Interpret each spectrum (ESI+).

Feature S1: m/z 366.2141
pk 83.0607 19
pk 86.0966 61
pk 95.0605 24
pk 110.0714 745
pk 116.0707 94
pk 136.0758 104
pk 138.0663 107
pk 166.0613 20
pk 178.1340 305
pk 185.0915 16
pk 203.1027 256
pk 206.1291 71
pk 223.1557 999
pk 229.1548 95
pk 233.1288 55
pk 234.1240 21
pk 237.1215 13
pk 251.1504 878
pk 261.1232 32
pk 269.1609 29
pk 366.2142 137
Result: C17H28N5O4+; most likely C17H27N5O4 as [M+H]+. No structure assigned. Likely class: Carboxylic acids and derivatives. Confidence 1.00. Elutes at 0.7 min.
Peaks:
- 366.2142 C17H28N5O4+ precursor
- 251.1504 C12H19N4O2+
- 233.1288 C13H17N2O2+
- 229.1548 C11H21N2O3+
- 223.1557 C11H19N4O+
- 206.1291 C11H16N3O+
- 203.1027 C8H15N2O4+
- 178.1340 C10H16N3+
- 138.0663 C6H8N3O+
- 136.0758 C8H10NO+
- 116.0707 C5H10NO2+
- 110.0714 C5H8N3+
- 86.0966 C5H12N+
Possible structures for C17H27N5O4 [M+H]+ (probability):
- 17% CCC(C)C(NC(=O)C(N)Cc1cnc[nH]1)C(=O)N1CCCC1C(=O)O
- 16% CC(C)CC(NC(=O)C(N)Cc1cnc[nH]1)C(=O)N1CCCC1C(=O)O
- 67% other

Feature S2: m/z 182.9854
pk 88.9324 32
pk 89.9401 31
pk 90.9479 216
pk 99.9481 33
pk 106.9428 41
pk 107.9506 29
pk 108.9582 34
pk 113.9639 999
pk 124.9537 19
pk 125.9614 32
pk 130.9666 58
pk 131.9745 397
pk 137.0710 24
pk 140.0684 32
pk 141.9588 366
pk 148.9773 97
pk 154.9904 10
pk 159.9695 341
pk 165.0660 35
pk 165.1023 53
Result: Probably not a sample metabolite as such: iron adduct ion, FeC5H7N2O2+. Confidence 0.91. Elutes at 0.8 min.

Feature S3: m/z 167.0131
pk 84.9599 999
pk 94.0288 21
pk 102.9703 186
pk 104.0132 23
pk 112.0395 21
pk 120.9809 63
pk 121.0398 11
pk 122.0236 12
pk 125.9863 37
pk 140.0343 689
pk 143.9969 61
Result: Probably not a sample metabolite as such: calcium adduct ion, CaC5H7N2O2+. A better scan would help confirm this. Confidence 0.84. Elutes at 0.9 min.

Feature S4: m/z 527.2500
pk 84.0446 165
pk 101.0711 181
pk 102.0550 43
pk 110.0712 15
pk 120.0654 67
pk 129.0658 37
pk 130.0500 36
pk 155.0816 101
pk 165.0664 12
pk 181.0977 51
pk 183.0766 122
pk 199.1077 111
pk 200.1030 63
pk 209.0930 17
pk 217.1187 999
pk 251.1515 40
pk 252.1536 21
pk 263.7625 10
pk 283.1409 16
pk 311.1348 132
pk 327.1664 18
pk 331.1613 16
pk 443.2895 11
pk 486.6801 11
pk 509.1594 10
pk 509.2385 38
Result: Low-mass fragments fit 155.0816 C7H11N2O2+, 120.0654 C4H10NO3+, 101.0711 C4H9N2O+, 84.0446 C4H6NO+. Candidate ion formulas, none certain: C27H35N4O7+, score 0.36. Elutes at 0.6 min.

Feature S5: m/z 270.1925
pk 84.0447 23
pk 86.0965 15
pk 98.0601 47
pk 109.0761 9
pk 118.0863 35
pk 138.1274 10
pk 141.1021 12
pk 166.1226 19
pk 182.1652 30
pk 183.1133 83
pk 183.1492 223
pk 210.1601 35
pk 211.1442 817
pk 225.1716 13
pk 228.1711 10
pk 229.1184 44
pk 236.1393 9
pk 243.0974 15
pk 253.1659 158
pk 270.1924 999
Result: [M+H]+ of C12H23N5O2; a weak lead is cyclo(L-Leu-Arg), CC(C)CC1NC(=O)C(CCCNC(=N)N)NC1=O or something close to it. Likely class: Carboxylic acids and derivatives. Confidence 0.50. Elutes at 1.0 min.
Peaks:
- 270.1924 C12H24N5O2+ precursor
- 253.1659 C12H21N4O2+ (loss of NH3)
- 211.1442 C11H19N2O2+ (loss of CH5N3)
- 210.1601 C11H20N3O+ (loss of CH4N2O)
- 183.1492 C10H19N2O+ (loss of C2H5N3O)
- 183.1133 C9H15N2O2+ (loss of C3H9N3)
- 118.0863 C5H12NO2+
- 98.0601 C5H8NO+
Possible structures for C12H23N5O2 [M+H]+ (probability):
- 42% cyclo(L-Leu-Arg), CC(C)CC1NC(=O)C(CCCNC(=N)N)NC1=O
- 8% CCC(C)C1NC(=O)C(CCCNC(=N)N)NC1=O (in silico)
- 50% other

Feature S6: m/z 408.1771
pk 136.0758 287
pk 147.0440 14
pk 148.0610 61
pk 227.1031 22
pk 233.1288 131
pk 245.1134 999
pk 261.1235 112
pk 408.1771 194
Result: Likely Tyr-Pro-Glu, NC(Cc1ccc(O)cc1)C(=O)N1CCCC1C(=O)NC(CCC(=O)O)C(=O)O or a close isomer (C19H25N3O7, [M+H]+). Likely class: Polypeptides. Confidence 0.77. Elutes at 0.9 min.
Peaks:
- 408.1771 C19H26N3O7+ precursor
- 261.1235 C14H17N2O3+
- 245.1134 C10H17N2O5+
- 233.1288 C13H17N2O2+
- 148.0610 C5H10NO4+
- 136.0758 C8H10NO+
Possible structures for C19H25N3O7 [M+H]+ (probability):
- 77% Tyr-Pro-Glu, NC(Cc1ccc(O)cc1)C(=O)N1CCCC1C(=O)NC(CCC(=O)O)C(=O)O
- 23% other

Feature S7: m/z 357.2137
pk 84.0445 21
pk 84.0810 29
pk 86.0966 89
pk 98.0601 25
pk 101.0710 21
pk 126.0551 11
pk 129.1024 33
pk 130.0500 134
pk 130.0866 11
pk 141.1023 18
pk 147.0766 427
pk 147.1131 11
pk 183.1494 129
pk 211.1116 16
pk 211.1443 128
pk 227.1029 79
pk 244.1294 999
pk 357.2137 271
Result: [M+H]+ of C16H28N4O5; a weak lead is Ile-Pro-Gln, CCC(C)C(N)C(=O)N1CCCC1C(=O)NC(CCC(N)=O)C(=O)O or something close to it. Confidence 0.53. Elutes at 0.7 min.
Peaks:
- 357.2137 C16H29N4O5+ precursor
- 244.1294 C10H18N3O4+
- 227.1029 C10H15N2O4+
- 211.1443 C11H19N2O2+
- 183.1494 C10H19N2O+
- 147.0766 C5H11N2O3+
- 130.0500 C5H8NO3+
- 86.0966 C5H12N+
Possible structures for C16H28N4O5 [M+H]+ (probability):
- 38% Ile-Pro-Gln, CCC(C)C(N)C(=O)N1CCCC1C(=O)NC(CCC(N)=O)C(=O)O
- 20% Leu-Pro-Gln, CC(C)CC(N)C(=O)N1CCCC1C(=O)NC(CCC(N)=O)C(=O)O
- 42% other

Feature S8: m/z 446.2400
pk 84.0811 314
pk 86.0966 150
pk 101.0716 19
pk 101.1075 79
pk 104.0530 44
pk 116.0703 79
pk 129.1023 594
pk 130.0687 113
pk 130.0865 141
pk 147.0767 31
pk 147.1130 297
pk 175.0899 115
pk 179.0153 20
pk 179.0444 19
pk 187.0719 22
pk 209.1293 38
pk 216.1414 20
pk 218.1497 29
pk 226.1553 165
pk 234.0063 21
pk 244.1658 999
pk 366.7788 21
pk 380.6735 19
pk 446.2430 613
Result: Low-mass fragments fit 147.1130 C6H15N2O2+, 130.0865 C6H12NO2+, 129.1023 C6H13N2O+, 116.0703 C5H10NO2+, 101.1075 C5H13N2+, 86.0966 C5H12N+, 84.0811 C5H10N+. Candidate ion formulas, none certain: C22H32N5O5+, score 0.10. Elutes at 0.6 min.

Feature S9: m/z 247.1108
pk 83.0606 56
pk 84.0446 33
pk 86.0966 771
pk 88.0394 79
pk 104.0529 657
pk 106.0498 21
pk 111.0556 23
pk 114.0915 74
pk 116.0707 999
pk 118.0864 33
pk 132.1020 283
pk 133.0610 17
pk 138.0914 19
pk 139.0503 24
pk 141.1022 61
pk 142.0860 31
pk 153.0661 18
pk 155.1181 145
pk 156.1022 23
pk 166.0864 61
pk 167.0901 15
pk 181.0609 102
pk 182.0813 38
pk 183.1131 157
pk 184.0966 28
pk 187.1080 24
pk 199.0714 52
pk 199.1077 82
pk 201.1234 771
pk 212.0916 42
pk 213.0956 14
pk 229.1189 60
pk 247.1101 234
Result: [M+H]+ of C10H18N2O3S; a weak lead is Methionylproline, CSCCC(N)C(=O)N1CCCC1C(=O)O or something close to it. Likely class: Carboxylic acids and derivatives. Confidence 0.70. Elutes at 0.7 min.
Peaks:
- 247.1101 C10H19N2O3S+ precursor
- 201.1234 C9H17N2O3+ (loss of CH2S)
- 199.1077 C9H15N2O3+ (loss of CH4S)
- 183.1131 C9H15N2O2+ (loss of CH4OS)
- 166.0864 C9H12NO2+ (loss of CH7NOS)
- 155.1181 C8H15N2O+ (loss of C2H4O2S)
- 141.1022 C7H13N2O+
- 132.1020 C6H14NO2+
- 116.0707 C5H10NO2+
- 114.0915 C6H12NO+
- 104.0529 C4H10NS+
- 88.0394 C3H6NO2+
- 86.0966 C5H12N+
- 83.0606 C4H7N2+
Possible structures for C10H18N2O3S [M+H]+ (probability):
- 70% Methionylproline, CSCCC(N)C(=O)N1CCCC1C(=O)O
- 30% other

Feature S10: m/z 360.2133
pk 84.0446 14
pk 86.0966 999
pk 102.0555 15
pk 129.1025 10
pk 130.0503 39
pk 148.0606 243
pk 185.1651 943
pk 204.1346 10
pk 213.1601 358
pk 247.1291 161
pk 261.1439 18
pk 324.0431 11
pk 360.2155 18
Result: [M+H]+ of C16H29N3O6; a weak lead is Ile-Val-Glu, CCC(C)C(N)C(=O)NC(C(=O)NC(CCC(=O)O)C(=O)O)C(C)C or something close to it. Likely class: Polypeptides. Confidence 0.52. Elutes at 0.7 min.
Peaks:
- 360.2155 C16H30N3O6+ precursor
- 247.1291 C10H19N2O5+
- 213.1601 C11H21N2O2+
- 185.1651 C10H21N2O+
- 148.0606 C5H10NO4+
- 86.0966 C5H12N+
Possible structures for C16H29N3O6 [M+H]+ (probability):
- 18% Leu-Val-Glu, CC(C)CC(N)C(=O)NC(C(=O)NC(CCC(=O)O)C(=O)O)C(C)C
- 9% Ile-Val-Glu, CCC(C)C(N)C(=O)NC(C(=O)NC(CCC(=O)O)C(=O)O)C(C)C
- 4% Val-Leu-Glu, CC(C)CC(NC(=O)C(N)C(C)C)C(=O)NC(CCC(=O)O)C(=O)O
- 69% other

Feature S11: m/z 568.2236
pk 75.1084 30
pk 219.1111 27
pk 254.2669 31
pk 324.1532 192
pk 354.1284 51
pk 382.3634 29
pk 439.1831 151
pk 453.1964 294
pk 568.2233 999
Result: C22H35N5NaO11+; most likely C22H35N5O11 as [M+Na]+. No structure assigned. Likely class: Polypeptides. Confidence 0.85. Elutes at 0.7 min.
Peaks:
- 568.2233 C22H35N5NaO11+ precursor
- 453.1964 C18H30N4NaO8+
- 439.1831 C19H27N4O8+
- 324.1532 C13H23N3NaO5+
- 219.1111 C10H16N2NaO2+
Possible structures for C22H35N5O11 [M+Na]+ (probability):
- 12% CC(C)C(NC(=O)C(N)CC(=O)O)C(=O)N1CCCC1C(=O)NC(CO)C(=O)NC(CCC(=O)O)C(=O)O (in silico)
- 88% other

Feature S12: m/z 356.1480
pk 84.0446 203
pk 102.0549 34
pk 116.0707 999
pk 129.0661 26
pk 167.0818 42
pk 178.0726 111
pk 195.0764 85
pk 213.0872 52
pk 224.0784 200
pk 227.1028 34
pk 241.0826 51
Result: Low-mass fragments fit 116.0707 C5H10NO2+, 84.0446 C4H6NO+. Elutes at 0.9 min.

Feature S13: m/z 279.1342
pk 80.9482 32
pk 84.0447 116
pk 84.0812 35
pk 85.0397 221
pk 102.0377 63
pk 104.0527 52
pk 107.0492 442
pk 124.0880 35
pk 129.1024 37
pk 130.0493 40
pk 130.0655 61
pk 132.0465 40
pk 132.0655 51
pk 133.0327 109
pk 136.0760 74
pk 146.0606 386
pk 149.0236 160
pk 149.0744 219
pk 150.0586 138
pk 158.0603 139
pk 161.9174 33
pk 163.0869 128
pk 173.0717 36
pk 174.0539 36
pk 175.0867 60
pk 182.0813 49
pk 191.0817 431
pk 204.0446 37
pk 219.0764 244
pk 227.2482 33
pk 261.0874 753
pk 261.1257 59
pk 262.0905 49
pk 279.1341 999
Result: Composition C14H19N2O4+; not identified further. Likely class: Carboxylic acids and derivatives. A better scan would help confirm this. Confidence 0.94. Elutes at 0.6 min.
Peaks:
- 279.1341 C14H19N2O4+ precursor
- 219.0764 C11H11N2O3+ (loss of C3H8O)
- 191.0817 C10H11N2O2+ (loss of C4H8O2)
- 182.0813 C9H12NO3+ (loss of C5H7NO)
- 175.0867 C10H11N2O+
- 173.0717 C10H9N2O+
- 163.0869 C9H11N2O+
- 158.0603 C10H8NO+
- 149.0236 C8H5O3+
- 146.0606 C9H8NO+
- 136.0760 C8H10NO+
- 132.0655 C5H10NO3+
- 130.0655 C9H8N+
- 130.0493 C5H8NO3+
- 129.1024 C6H13N2O+
- 107.0492 C7H7O+
- 85.0397 C3H5N2O+
- 84.0812 C5H10N+
- 84.0447 C4H6NO+

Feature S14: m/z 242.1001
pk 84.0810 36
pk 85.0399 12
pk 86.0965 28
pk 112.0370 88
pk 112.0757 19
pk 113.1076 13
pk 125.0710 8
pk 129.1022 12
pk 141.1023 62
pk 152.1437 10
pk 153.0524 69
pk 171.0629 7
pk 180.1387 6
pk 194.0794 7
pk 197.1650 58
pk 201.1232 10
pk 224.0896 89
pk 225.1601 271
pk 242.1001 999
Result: Likely pantothenic acid, CC(C)(CO)C(O)C(=O)NCCC(=O)O (C9H17NO5, [M+Na]+). Elutes at 0.6 min.

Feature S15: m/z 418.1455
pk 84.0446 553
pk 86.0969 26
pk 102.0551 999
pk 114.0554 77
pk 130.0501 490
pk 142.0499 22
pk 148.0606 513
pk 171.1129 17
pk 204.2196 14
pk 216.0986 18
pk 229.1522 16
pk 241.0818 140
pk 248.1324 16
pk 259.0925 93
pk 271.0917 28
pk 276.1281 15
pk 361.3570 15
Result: C16H24N3O10+; most likely C16H23N3O10 as [M+H]+. No structure assigned. Confidence 0.80. Elutes at 0.7 min.
Peaks:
- 259.0925 C10H15N2O6+
- 241.0818 C10H13N2O5+
- 148.0606 C5H10NO4+
- 130.0501 C5H8NO3+
- 114.0554 C5H8NO2+
- 102.0551 C4H8NO2+
- 84.0446 C4H6NO+

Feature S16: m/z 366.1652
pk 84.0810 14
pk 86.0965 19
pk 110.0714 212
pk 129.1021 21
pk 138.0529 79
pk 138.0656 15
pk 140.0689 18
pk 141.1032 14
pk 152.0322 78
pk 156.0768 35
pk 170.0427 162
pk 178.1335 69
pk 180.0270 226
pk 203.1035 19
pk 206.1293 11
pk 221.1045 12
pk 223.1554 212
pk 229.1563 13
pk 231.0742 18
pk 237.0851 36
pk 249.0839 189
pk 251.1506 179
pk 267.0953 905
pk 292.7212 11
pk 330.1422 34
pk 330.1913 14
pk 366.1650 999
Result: C15H25N3NaO6+; most likely C15H25N3O6 as [M+Na]+. No structure assigned. Confidence 0.86. Elutes at 0.8 min.
Peaks:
- 366.1650 C15H25N3NaO6+ precursor
- 267.0953 C10H16N2NaO5+ (loss of C5H9NO)
- 249.0839 C10H14N2NaO4+
- 180.0270 C6H7NNaO4+
- 178.1335 C10H16N3+
- 170.0427 C5H9NNaO4+
- 152.0322 C5H7NNaO3+
- 138.0529 C5H9NNaO2+
- 110.0714 C5H8N3+
Possible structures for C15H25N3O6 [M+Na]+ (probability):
- 49% Pro-Glu-Val, CC(C)C(NC(=O)C(CCC(=O)O)NC(=O)C1CCCN1)C(=O)O
- 51% other

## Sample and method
Organism or sample type: Bacillus subtilis
Instrument: Q Exactive
Preparation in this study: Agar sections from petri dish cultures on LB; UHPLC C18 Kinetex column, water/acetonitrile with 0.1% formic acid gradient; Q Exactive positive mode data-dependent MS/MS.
Study design: Interaction between Bacillus subtilis 3610 and Pseudomonas chlororaphis PCL1606 colonies on LB agar, including matrix-deficient (Triple) and T6SS mutant strains, sampled over time. LC-MS/MS metabolomics of agar samples from monocultures and pairwise interactions.
Medium: LB agar
Time: 96 h
Genotype: wild type
Dataset: Pseud Bac timecourse 2
